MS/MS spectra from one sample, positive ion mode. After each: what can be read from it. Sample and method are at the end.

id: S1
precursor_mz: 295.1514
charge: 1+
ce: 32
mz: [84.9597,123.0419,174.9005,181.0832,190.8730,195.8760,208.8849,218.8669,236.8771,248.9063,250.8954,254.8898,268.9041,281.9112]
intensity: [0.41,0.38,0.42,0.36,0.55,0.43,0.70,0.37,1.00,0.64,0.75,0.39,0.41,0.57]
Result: Likely inorganic or metal-containing ion. Estimated probability 0.80. The spectrum may be mixed. Eluted at 525 s.

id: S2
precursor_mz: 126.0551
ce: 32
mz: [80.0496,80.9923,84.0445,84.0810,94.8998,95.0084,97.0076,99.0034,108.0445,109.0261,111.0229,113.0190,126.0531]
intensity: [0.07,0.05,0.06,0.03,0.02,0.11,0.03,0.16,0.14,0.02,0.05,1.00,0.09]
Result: Ion formula probably C6H8NO2+. Some main peaks are unassigned, so the spectrum may be mixed. The spectrum may be mixed. Eluted at 522 s.

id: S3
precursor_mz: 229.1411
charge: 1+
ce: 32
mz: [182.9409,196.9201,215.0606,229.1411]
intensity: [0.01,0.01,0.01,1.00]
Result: Likely inorganic or metal-containing ion. This scan alone may not settle the call. Estimated probability 0.78. Eluted at 523 s.

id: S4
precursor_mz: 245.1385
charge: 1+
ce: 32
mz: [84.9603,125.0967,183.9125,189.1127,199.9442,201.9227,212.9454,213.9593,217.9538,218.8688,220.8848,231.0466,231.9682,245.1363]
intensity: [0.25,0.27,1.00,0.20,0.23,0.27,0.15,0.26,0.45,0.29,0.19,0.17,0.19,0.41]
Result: Composition C12H21O5+; not identified further. This scan alone may not settle the call. Some main peaks are unassigned, so the spectrum may be mixed. The spectrum may be mixed. Eluted at 524 s.

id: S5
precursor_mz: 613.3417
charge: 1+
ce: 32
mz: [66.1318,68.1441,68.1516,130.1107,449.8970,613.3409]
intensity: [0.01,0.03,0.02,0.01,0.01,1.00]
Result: Composition C26H54NaO14+; not identified further. This ion alone may not settle the call. Eluted at 524 s.

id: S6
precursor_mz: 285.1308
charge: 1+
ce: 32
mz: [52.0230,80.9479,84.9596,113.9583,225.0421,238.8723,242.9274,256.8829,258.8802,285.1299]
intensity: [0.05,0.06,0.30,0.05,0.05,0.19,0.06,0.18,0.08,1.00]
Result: Composition C12H22NaO6+; not identified further. This ion alone may not settle the call. Eluted at 524 s.

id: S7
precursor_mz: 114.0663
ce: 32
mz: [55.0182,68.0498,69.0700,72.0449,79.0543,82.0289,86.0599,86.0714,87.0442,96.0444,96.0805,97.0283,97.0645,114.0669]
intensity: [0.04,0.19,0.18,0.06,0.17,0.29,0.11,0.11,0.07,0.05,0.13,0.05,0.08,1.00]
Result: Composition C4H8N3O+; not identified further. The spectrum may be mixed. Eluted at 523 s.

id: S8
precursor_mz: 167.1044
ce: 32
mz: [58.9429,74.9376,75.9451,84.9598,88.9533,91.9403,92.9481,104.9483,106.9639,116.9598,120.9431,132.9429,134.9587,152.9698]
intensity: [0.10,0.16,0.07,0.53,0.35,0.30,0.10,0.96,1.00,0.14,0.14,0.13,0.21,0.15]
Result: Likely inorganic or metal-containing ion. Estimated probability 0.80. The spectrum may be mixed. Eluted at 522 s.

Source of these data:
Organism or sample type: Homo sapiens
Mass spectrometer: Thermo Q Exactive HF-X Orbitrap
Run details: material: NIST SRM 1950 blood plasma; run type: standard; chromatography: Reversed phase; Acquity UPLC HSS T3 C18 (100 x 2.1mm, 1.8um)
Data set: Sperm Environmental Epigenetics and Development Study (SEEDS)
